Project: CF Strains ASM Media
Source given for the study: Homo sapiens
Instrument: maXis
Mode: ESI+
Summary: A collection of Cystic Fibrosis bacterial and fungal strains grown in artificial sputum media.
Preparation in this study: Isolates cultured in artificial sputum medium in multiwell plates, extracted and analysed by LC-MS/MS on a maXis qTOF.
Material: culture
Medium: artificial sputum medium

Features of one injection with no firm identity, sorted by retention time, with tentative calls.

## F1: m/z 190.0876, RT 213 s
abundant (> 40 %):
172.0759 [C11H10NO+ loss of H2O]
less abundant (10–40 %):
159.0701, 162.0562 [C9H8NO2+ loss of C2H4], 173.0759, 177.0431, 130.0671, 121.0097, 89.0390 [C7H5+], 77.0456, 143.0716
Annotation: Tentative composition C11H12NO2+. The call may need more than this one scan. Confidence 0.59.

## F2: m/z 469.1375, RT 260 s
abundant (> 40 %):
246.0630 [C13H9N3NaO+]
less abundant (10–40 %):
247.0693, 156.1020, 300.9062, 222.0733 [C10H9N5Na+], 399.2129
low abundance (≤ 10 %):
260.1449, 287.0929, 360.2193, 202.1068
Annotation: C26H18N6NaO2+; most likely C13H9N3O as [2M+Na]+. No structure assigned. This ion alone may not settle the call. Confidence 0.75.

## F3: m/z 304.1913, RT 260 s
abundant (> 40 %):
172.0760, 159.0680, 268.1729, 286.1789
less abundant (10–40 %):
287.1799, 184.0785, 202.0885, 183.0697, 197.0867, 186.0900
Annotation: Tentative composition C18H26NO3+.

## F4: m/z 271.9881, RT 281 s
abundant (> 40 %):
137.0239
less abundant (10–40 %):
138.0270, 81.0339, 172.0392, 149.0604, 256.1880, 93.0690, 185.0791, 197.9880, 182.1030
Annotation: Tentatively Pyoluteorin, O=C(c1cc(Cl)c(Cl)[nH]1)c1c(O)cccc1O (C11H7Cl2NO3, [M+H]+). Some main peaks are unassigned, so the spectrum may be mixed.

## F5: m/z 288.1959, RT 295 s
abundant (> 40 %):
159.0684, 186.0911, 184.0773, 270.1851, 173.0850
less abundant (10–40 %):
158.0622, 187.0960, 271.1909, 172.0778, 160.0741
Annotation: Composition C18H26NO2+; not identified further. Some main peaks are unassigned, so the spectrum may be mixed.

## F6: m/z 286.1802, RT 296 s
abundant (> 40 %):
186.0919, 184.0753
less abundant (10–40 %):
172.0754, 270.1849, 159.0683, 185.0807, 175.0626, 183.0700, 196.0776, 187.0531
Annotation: Formula candidates: C18H24NO2+ (54% of fragment height). Top candidate: [M+H]+ of C18H23NO2. If C18H24NO2+: fragment formulas: 186.0919 C12H12NO+, 184.0753 C12H10NO+, 172.0754 C11H10NO+.

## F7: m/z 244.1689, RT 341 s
abundant (> 40 %):
159.0677, 172.0748 [C11H10NO+ loss of C5H12]
less abundant (10–40 %):
244.1658, 177.0416, 160.0763 [C10H10NO+ loss of C6H12]
low abundance (≤ 10 %):
173.0793, 100.9236, 185.0923, 116.0279, 111.9932
Annotation: C16H22NO+; most likely C16H21NO as [M+H]+. No structure assigned. A better scan would help confirm this. Confidence 0.84.
Possible structures for C16H21NO [M+H]+ (probability): HHQ, CCCCCCCc1cc(=O)c2ccccc2[nH]1, p=0.12; 2-(5-methylhexyl)-1H-quinolin-4-one, CC(C)CCCCc1cc(=O)c2ccccc2[nH]1, p=0.07; something else, p=0.81

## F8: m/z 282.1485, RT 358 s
abundant (> 40 %):
196.0743 [C13H10NO+ loss of C5H10O], 225.0785, 282.1479 [C18H20NO2+ (precursor)]
less abundant (10–40 %):
146.0638, 197.0842, 184.0752 [C12H10NO+ loss of C6H10O], 183.0644, 210.0892, 162.0592, 226.0859 [C14H12NO2+ loss of C4H8]
Annotation: C18H20NO2+; most likely C18H19NO2 as [M+H]+. No structure assigned. Confidence 0.83.
Possible structures for C18H19NO2 [M+H]+ (probability): 2-butyl-1-ethyl-9H-carbazole-3,4-dione, CCCCC1=C(CC)c2[nH]c3ccccc3c2C(=O)C1=O, p=0.06; glybomine C, CC(C)=CCc1c(O)ccc2[nH]c3cc(O)c(C)cc3c12, p=0.04; something else, p=0.90

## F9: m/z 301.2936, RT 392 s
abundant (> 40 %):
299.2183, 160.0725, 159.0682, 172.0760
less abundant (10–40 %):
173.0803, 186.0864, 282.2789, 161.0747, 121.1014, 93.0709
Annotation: Tentative composition C18H38NO2+. What was isolated is the M+1 isotope of that ion.

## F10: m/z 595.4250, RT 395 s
abundant (> 40 %):
298.2163 [C20H28NO+], 299.2227
less abundant (10–40 %):
296.2025 [C20H26NO+], 536.4052, 160.0733, 288.1681, 143.0926, 298.1708, 223.0903
low abundance (≤ 10 %):
363.1147
Annotation: Tentative composition C40H55N2O2+. A better scan would help confirm this. Confidence 0.79.

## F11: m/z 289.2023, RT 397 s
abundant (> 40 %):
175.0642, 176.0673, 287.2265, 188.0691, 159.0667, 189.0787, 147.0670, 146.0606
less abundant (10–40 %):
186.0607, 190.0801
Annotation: No confident match or formula.

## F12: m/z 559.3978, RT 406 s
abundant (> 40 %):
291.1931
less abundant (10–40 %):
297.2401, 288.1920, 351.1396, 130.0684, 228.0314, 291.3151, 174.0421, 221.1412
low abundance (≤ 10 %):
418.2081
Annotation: Tentative composition C32H56NaO6+. Confidence 0.63.

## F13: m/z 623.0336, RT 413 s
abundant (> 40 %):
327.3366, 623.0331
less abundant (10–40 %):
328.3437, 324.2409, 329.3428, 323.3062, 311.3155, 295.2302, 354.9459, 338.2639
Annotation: Not annotated.

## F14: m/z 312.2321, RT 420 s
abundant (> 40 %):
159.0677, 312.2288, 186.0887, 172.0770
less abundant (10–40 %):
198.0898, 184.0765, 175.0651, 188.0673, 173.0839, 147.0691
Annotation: Unknown.

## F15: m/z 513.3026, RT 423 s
abundant (> 40 %):
513.3013 [C25H46NaO9+ (precursor)], 367.2472
less abundant (10–40 %):
211.1309 [C10H20NaO3+], 343.1755, 197.1141 [C9H18NaO3+], 169.0481 [C6H10NaO4+], 368.2497, 172.1458, 344.1756, 187.0586
Annotation: Tentative composition C25H46NaO9+. Confidence 0.60.
Possible structures for C25H46O9 [M+Na]+ (probability): CCCCCCCC(CC(=O)O)OC(=O)CC(CCCCCC)OC1OC(C)C(O)C(O)C1O, p=0.15; CCCCCCCC(CC(=O)O)OC(=O)CC(CCCCCCC)OC1OCC(O)C(O)C1O, p=0.04; something else, p=0.81
